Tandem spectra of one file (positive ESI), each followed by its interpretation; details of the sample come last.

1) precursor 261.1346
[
59.0503 62 "C3H7O+"
69.0346 27 "C4H5O+ (C8H16O5 lost)"
81.0346 100 "C5H5O+ (C7H16O5 lost)"
87.0451 49 "C4H7O2+ (C8H14O4 lost)"
93.0709 17 "C7H9+ (C5H12O6 lost)"
97.0293 27 "C5H5O2+ (C7H16O4 lost)"
99.0450 41 "C5H7O2+ (C7H14O4 lost)"
127.0397 25 "C6H7O3+ (C6H14O3 lost)"
145.1017 17 "C11H13+ (CH8O6 lost)"
185.0818 25 "C9H13O4+ (C3H8O2 lost)"
201.1282 19
215.1441 16
243.1401 20
261.1318 28 "C12H21O6+ (precursor)"
]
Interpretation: Ion formula probably C12H21O6+. (p = 0.82). Elutes at 521 s.
Structure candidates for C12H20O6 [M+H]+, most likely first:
  Diacetone-galactose, CC1(C)OC2OC(CO)C3OC(C)(C)OC3C2O1: 0.10
  CC1(C)OCC(C2OC3OC(C)(C)OC3C2O)O1: 0.07
  CC1(C)OCC2OC3(CO)OC(C)(C)OC3C2O1: 0.07
  other: 0.76

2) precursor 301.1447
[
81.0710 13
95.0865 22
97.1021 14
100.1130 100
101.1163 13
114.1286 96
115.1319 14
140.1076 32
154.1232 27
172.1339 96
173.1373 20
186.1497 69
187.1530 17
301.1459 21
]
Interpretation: Ion formula probably C18H21O4+. This spectrum alone may not be enough to confirm it. Some main peaks are unassigned, so the spectrum may be mixed. Elutes at 451 s.

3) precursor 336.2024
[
58.0662 10 "C3H8N+"
83.0500 7 "C5H7O+"
85.0293 7 "C4H5O2+"
99.0448 8 "C5H7O2+"
111.0449 6 "C6H7O2+"
144.1026 11 "C7H14NO2+ (C8H16O5 lost)"
162.1128 100 "C7H16NO3+ (C8H14O4 lost)"
180.1024 19 "C10H14NO2+ (C5H16O5 lost)"
275.1400 6
304.1761 33 "C14H26NO6+ (CH4O lost)"
318.1082 7
318.1770 8
319.0930 8
319.1300 20
]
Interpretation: Likely formula C15H29NO7 ([M+H]+, ion C15H30NO7+). (p = 0.72). Elutes at 154 s.

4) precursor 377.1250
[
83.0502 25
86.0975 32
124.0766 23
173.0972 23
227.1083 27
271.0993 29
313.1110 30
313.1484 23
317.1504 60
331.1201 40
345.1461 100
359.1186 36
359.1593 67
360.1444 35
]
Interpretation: Precursor loses CH2O2 to 331.1201. Small ions: 124.0766 C7H10NO+, 86.0975 C5H12N+, 83.0502 C5H7O+. Commonly read as 86.0975 (leucine or isoleucine immonium), though other structures fit. Elutes at 267 s.

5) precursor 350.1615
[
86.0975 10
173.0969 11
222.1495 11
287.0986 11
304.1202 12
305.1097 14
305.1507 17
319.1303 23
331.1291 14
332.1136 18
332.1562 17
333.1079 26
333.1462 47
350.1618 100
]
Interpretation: Precursor loses C2H6O to 304.1202. Small ions: 86.0975 C5H12N+. Commonly read as 86.0975 (leucine or isoleucine immonium), though other structures fit. Elutes at 224 s.

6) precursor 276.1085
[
84.0453 8 "C4H6NO+ (C7H12O6 lost)"
86.0972 12 "C5H12N+ (C6H6O7 lost)"
88.0765 6 "C4H10NO+ (C7H8O6 lost)"
96.0452 7 "C5H6NO+ (C6H12O6 lost)"
98.0608 10 "C5H8NO+ (C6H10O6 lost)"
126.0555 24 "C6H8NO2+ (C5H10O5 lost)"
138.0553 100 "C7H8NO2+ (C4H10O5 lost)"
139.0589 5
144.0659 30 "C6H10NO3+ (C5H8O4 lost)"
162.0766 6 "C6H12NO4+ (C5H6O3 lost)"
168.0658 16 "C8H10NO3+ (C3H8O4 lost)"
186.0764 11 "C8H12NO4+ (C3H6O3 lost)"
231.1137 17
259.1084 17
]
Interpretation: Likely N-Acetylmuramic Acid, CC(=O)NC1C(O)OC(CO)C(O)C1OC(C)C(=O)O (C11H19NO8, [M+H-H2O]+). Class: Organooxygen compounds. (p = 0.74). Elutes at 159 s.
Structure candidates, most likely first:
  N-Acetylmuramic Acid, CC(=O)NC1C(O)OC(CO)C(O)C1OC(C)C(=O)O as [M+H-H2O]+: 0.74
  CC(O)=NC1C2OCC(O2)C(O)C1OC(C)C(=O)O as [M+H]+: 0.13
  other: 0.13

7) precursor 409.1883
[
91.0554 89 "C7H7+"
93.0711 93 "C7H9+"
95.0869 89 "C7H11+"
105.0710 100 "C8H9+"
107.0865 99 "C8H11+"
109.0658 78 "C7H9O+"
119.0869 88 "C9H11+"
123.0817 83
131.0864 90 "C10H11+"
133.1017 96
154.0877 91
159.1173 93 "C12H15+"
171.1182 79 "C13H15+"
409.1879 77 "C21H29O8+ (precursor)"
]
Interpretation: Ion formula probably C21H29O8+. (p = 0.52). Elutes at 372 s.

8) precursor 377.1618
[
81.0710 37 "C6H9+"
95.0865 40 "C7H11+"
107.0863 39 "C8H11+"
109.0658 36 "C7H9O+"
119.0864 36 "C9H11+"
123.0815 38
133.1018 39
157.1017 35 "C12H13+"
271.1341 36 "C17H19O3+ (C3H6O4 lost)"
313.1809 38
331.1558 36 "C19H23O5+ (CH2O2 lost)"
359.1476 55
359.1895 42
377.1596 100 "C20H25O7+ (precursor)"
]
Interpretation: Ion formula probably C20H25O7+. (p = 0.83). Elutes at 443 s.

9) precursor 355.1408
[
59.0503 91 "C3H7O+"
95.0501 24 "C6H7O+"
105.0707 20 "C8H9+"
109.0655 24 "C7H9O+"
117.0555 100 "C5H9O3+"
119.0862 20 "C9H11+"
123.0812 20
158.0732 29 "C11H10O+•"
159.0808 22 "C11H11O+ (C6H12O7 lost)"
165.0914 22 "C10H13O2+ (C7H10O6 lost)"
189.0917 24 "C12H13O2+ (C5H10O6 lost)"
203.1064 22
231.1015 23
337.1272 23
]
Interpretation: Ion formula probably C17H23O8+. (p = 0.88). Elutes at 335 s.

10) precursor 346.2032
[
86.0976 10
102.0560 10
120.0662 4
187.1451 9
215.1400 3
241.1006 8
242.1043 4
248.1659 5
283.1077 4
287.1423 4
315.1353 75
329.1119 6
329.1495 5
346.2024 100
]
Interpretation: Small ions: 120.0662 C4H10NO3+, 102.0560 C4H8NO2+, 86.0976 C5H12N+. Elutes at 242 s.

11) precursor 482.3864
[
57.0705 13 "C4H9+"
67.0554 13 "C5H7+"
81.0710 14 "C6H9+"
83.0866 20 "C6H11+"
95.0865 14 "C7H11+"
97.1022 30 "C7H13+"
107.0864 28 "C8H11+"
124.1128 12 "C8H14N+"
125.0968 37 "C8H13O+"
135.0811 18
142.1233 14 "C8H16NO+"
153.0917 17 "C9H13O2+"
170.1183 100 "C9H16NO2+"
482.3895 29 "C28H52NO5+ (precursor)"
]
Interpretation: Ion formula probably C28H52NO5+. This ion alone may not settle the call. (p = 0.80). Elutes at 576 s.

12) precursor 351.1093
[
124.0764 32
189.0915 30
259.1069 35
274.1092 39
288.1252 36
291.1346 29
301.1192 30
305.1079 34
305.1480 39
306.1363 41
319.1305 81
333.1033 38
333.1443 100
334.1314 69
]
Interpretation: Unknown. Elutes at 256 s.

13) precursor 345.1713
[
81.0710 33 "C6H9+"
93.0710 24 "C7H9+"
99.0814 23 "C6H11O+"
107.0864 32 "C8H11+"
109.0657 22 "C7H9O+"
119.0862 24 "C9H11+"
125.0970 28 "C8H13O+"
133.1017 22
158.1183 29
239.1443 25 "C17H19O+ (C3H6O4 lost)"
299.1297 25 "C18H19O4+ (C2H6O lost)"
299.1658 35 "C19H23O3+ (CH2O2 lost)"
327.1611 45 "C20H23O4+ (H2O lost)"
345.1733 100 "C20H25O5+ (precursor)"
]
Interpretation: Likely formula C20H24O5 ([M+H]+, ion C20H25O5+). (p = 0.72). Elutes at 398 s.

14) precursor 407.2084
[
83.0502 61 "C5H7O+"
93.0710 69 "C7H9+"
95.0866 67 "C7H11+"
107.0866 68 "C8H11+"
109.0658 82 "C7H9O+"
119.0864 84 "C9H11+"
135.0807 62
157.1022 62 "C12H13+"
283.1348 65
310.2386 84
329.1397 63 "C19H21O5+ (C3H10O2 lost)"
343.1570 77 "C20H23O5+ (C2H8O2 lost)"
361.1641 77
389.1588 100
]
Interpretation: Likely formula C22H30O7 ([M+H]+, ion C22H31O7+). (p = 0.72). Elutes at 396 s.

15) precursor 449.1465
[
83.0502 10 "C5H7O+"
109.0657 10 "C7H9O+"
120.0816 10
121.0655 11 "C8H9O+"
135.0813 10
147.0812 11 "C10H11O+"
197.0974 9 "C14H13O+"
215.1075 9 "C14H15O2+"
253.1231 11 "C17H17O2+ (C5H8O8 lost)"
287.0561 100 "C15H11O6+ (C7H14O4 lost)"
431.1369 11 "C22H23O9+ (H2O lost)"
431.1853 15
432.1750 10
449.1430 22 "C22H25O10+ (precursor)"
]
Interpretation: Ion formula probably C22H25O10+. (p = 0.80). Elutes at 305 s.

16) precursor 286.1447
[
58.0662 2 "C3H8N+"
70.0661 5 "C4H8N+"
72.0818 2 "C4H10N+"
83.0501 2 "C5H7O+"
86.0972 2 "C5H12N+"
98.0608 2 "C5H8NO+ (C12H12O2 lost)"
110.0605 3 "C6H8NO+ (C11H12O2 lost)"
173.0923 3
201.0913 3 "C13H13O2+ (C4H7NO lost)"
226.1432 4
229.0858 2
240.1228 3
268.1557 2
286.1436 100 "C17H20NO3+ (precursor)"
]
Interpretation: Likely formula C17H19NO3 ([M+H]+, ion C17H20NO3+). (p = 0.81). Elutes at 155 s.
Structure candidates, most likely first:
  Hydromorphinol, CN1CCC23c4c5ccc(O)c4OC2C(O)CCC3(O)C1C5 as [M+H-H2O]+: 0.05
  hydromorphone, CN1CCC23c4c5ccc(O)c4OC2C(=O)CCC3C1C5 as [M+H]+: 0.05
  other: 0.90

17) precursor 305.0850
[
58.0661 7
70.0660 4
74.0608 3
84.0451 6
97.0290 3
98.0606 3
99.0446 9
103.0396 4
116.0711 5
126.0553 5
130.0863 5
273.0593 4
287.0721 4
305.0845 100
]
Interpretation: Precursor loses CH4O to 273.0593. Small ions: 116.0711 C5H10NO2+, 103.0396 C4H7O3+, 84.0451 C4H6NO+, 74.0608 C3H8NO+, 70.0660 C4H8N+, 58.0661 C3H8N+. Commonly read as 84.0451 (glutamate or glutamine fragment), 70.0660 (proline immonium), though other structures fit. Elutes at 70 s.

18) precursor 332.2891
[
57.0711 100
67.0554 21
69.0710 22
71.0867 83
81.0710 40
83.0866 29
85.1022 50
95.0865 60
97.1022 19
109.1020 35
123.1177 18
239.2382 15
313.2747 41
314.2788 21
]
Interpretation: Likely formula C19H38O4 ([M+H]+, ion C19H39O4+). The selected precursor is its M+1 isotope peak. (p = 0.78). Elutes at 567 s.

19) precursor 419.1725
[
81.0710 28 "C6H9+"
83.0503 35 "C5H7O+"
95.0502 30 "C6H7O+"
107.0863 30 "C8H11+"
109.0658 37 "C7H9O+"
121.0656 29 "C8H9O+"
123.0813 29
191.1074 28 "C12H15O2+"
239.1081 28 "C16H15O2+ (C6H12O6 lost)"
241.1233 28 "C16H17O2+ (C6H10O6 lost)"
355.1562 37 "C21H23O5+ (CH2O2 + H2O lost)"
383.1491 28 "C22H23O6+ (2 H2O lost)"
401.1572 32
419.1712 100 "C22H27O8+ (precursor)"
]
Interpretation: Likely formula C22H26O8 ([M+H]+, ion C22H27O8+). (p = 0.84). Elutes at 368 s.

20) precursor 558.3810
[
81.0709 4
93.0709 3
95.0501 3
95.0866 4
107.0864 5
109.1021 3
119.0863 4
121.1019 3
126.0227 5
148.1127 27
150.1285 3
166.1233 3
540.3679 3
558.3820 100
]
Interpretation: Small ions: 150.1285 C10H16N+, 148.1127 C10H14N+, 119.0863 C9H11+, 109.1021 C8H13+, 107.0864 C8H11+, 95.0866 C7H11+, 95.0501 C6H7O+, 93.0709 C7H9+, 81.0709 C6H9+. Formula candidates: C26H57NO9P+ (score 0.15, explains 100%). Elutes at 449 s.

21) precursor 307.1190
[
55.0554 9 "C4H7+"
107.0865 9 "C8H11+"
109.0657 9 "C7H9O+ (C9H10O5 lost)"
159.1174 9 "C12H15+ (C4H4O6 lost)"
201.1286 9 "C14H17O+ (C2H2O5 lost)"
217.0505 100 "C12H9O4+ (C4H10O2 lost)"
218.0536 9
243.1391 8
247.1324 9
261.1497 9
289.1083 38 "C16H17O5+ (H2O lost)"
289.1446 12
289.1805 9
307.1193 20 "C16H19O6+ (precursor)"
]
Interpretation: Ion formula probably C16H19O6+. This spectrum alone may not be enough to confirm it. (p = 0.69). Elutes at 443 s.

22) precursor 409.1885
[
81.0709 68 "C6H9+"
93.0710 66 "C7H9+"
95.0867 77 "C7H11+"
107.0866 83 "C8H11+"
109.0656 100 "C7H9O+"
109.1019 83 "C8H13+"
119.0865 68 "C9H11+"
121.1026 62
123.0813 69
271.1339 60 "C17H19O3+ (C4H10O5 lost)"
285.1495 60 "C18H21O3+ (C3H8O5 lost)"
313.1453 59 "C19H21O4+ (C2H8O4 lost)"
391.1793 93 "C21H27O7+ (H2O lost)"
409.1887 70 "C21H29O8+ (precursor)"
]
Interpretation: Ion formula probably C21H29O8+. (p = 0.60). Elutes at 438 s.

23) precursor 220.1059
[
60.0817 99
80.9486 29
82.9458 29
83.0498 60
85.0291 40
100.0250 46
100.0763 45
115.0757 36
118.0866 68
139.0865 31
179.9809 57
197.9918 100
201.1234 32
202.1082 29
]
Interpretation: Small ions: 118.0866 C5H12NO2+, 85.0291 C4H5O2+, 83.0498 C5H7O+, 60.0817 C3H10N+. Commonly read as 85.0291 (the acylcarnitine marker), though other structures fit. Elutes at 62 s.

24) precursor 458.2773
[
81.0710 20 "C6H9+"
84.0818 14 "C5H10N+"
99.0448 9 "C5H7O2+"
101.0244 18 "C4H5O3+"
102.0924 12 "C5H12NO+"
109.0655 7 "C7H9O+"
115.0398 12 "C5H7O3+"
123.1176 42 "C9H15+"
145.0503 12 "C6H9O4+"
159.0666 20 "C7H11O4+"
216.1240 100 "C10H18NO4+"
217.1266 9
244.1554 73 "C12H22NO4+"
458.2805 56 "C23H40NO8+ (precursor)"
]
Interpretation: [M+H]+ of C23H39NO8; best candidate, uncertain: CCCOC(=O)CCC(=O)OC1CC(C)(C)N(CCOC(=O)CCC(=O)OC)C(C)(C)C1. Class: Carboxylic acids and derivatives. (p = 0.61). Elutes at 386 s.
Structure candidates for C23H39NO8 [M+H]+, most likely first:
  CCCOC(=O)CCC(=O)OC1CC(C)(C)N(CCOC(=O)CCC(=O)OC)C(C)(C)C1: 0.61
  other: 0.39

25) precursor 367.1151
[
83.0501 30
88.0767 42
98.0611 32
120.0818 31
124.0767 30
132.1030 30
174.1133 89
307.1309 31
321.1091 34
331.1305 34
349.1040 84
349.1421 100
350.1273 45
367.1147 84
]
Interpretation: Precursor loses H2O to 349.1040, CH2O2 to 321.1091. Small ions: 132.1030 C6H14NO2+, 124.0767 C7H10NO+, 120.0818 C8H10N+, 98.0611 C5H8NO+, 88.0767 C4H10NO+, 83.0501 C5H7O+. Commonly read as 120.0818 (phenylalanine immonium), though other structures fit. Elutes at 169 s.

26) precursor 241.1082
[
93.0709 6 "C7H9+ (C5H8O5 lost)"
95.0866 7 "C7H11+ (C5H6O5 lost)"
99.0450 7 "C5H7O2+ (C7H10O3 lost)"
107.0501 53 "C7H7O+ (C5H10O4 lost)"
107.0865 7 "C8H11+ (C4H6O5 lost)"
119.0865 7 "C9H11+ (C3H6O5 lost)"
121.1019 6
123.0814 8
163.1125 10 "C11H15O+ (CH2O4 lost)"
167.0711 100 "C9H11O3+ (C3H6O2 lost)"
168.0744 7
181.0867 10 "C10H13O3+ (C2H4O2 lost)"
205.1231 10
223.1333 9
]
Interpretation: Likely formula C12H16O5 ([M+H]+, ion C12H17O5+). (p = 0.82). Elutes at 412 s.
Structure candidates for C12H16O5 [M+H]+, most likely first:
  methyl 3-[5-(3-methoxy-3-oxopropyl)furan-2-yl]propanoate, COC(=O)CCc1ccc(CCC(=O)OC)o1: 0.10
  other: 0.90

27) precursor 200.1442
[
59.0503 7
67.0553 7 "C5H7+ (C9H11N lost)"
85.0293 6
91.0552 13 "C7H7+ (C7H11N lost)"
93.0708 13 "C7H9+ (C7H9N lost)"
95.0864 21 "C7H11+ (C7H7N lost)"
101.0242 9
109.1020 17 "C8H13+ (C6H5N lost)"
119.0862 68 "C9H11+ (C5H7N lost)"
137.0966 70
147.0811 8
158.1546 6
165.0916 9
200.1440 100 "C14H18N+ (precursor)"
]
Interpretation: Ion formula probably C14H18N+. (p = 0.63). Elutes at 520 s.

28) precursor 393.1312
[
86.0975 26 "C5H12N+"
112.0765 23 "C6H10NO+"
120.0818 27 "C8H10N+"
124.0767 19 "C7H10NO+"
190.1232 32 "C12H16NO+"
230.1547 49
329.1086 24
347.1191 31
361.1041 57 "C15H18N2NaO7+ (CH4O lost)"
375.1155 69
375.1576 43
376.1065 23
376.1459 41
393.1280 100 "C16H22N2NaO8+ (precursor)"
]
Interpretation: Ion formula probably C16H22N2NaO8+. This ion alone may not settle the call. (p = 0.51). Elutes at 215 s.

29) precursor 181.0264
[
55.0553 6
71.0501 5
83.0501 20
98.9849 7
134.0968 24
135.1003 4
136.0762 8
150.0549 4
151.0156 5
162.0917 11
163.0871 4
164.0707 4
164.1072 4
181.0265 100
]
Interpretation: Ion formula probably C5H10O5P+. This spectrum alone may not be enough to confirm it. Elutes at 147 s.

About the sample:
Source given for the study: environmental samples
Method: laboratory 12
Material: algae extract 45% in marine DOM
Extract: PPL solid-phase extraction
Title: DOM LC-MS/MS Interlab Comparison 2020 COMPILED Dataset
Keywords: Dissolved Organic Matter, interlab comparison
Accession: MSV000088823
